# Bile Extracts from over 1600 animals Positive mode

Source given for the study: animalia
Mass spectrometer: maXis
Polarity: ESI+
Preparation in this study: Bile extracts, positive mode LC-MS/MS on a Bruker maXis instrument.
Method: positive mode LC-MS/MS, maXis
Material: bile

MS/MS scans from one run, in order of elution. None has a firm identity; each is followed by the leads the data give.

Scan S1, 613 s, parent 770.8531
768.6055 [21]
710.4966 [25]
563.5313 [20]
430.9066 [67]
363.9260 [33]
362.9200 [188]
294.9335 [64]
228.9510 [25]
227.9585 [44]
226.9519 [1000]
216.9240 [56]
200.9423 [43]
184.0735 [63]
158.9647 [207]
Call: Likely salt cluster ion: C11H7O18F6Na10+. A better scan would help confirm this. Estimated probability 0.88.

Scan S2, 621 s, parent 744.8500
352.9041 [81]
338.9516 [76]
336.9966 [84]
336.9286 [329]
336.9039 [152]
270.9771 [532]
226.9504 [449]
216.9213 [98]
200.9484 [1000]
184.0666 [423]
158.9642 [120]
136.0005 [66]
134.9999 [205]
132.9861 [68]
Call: Likely salt cluster ion: C9H11N2O22Na9K+. Estimated probability 0.62.

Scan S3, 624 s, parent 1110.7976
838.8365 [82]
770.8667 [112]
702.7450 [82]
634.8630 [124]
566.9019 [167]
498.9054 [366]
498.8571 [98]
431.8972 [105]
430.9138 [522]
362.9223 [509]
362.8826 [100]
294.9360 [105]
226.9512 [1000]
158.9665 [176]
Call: Likely salt cluster ion: C16H12O28F6Na15+. A better scan would help confirm this. Estimated probability 0.88.
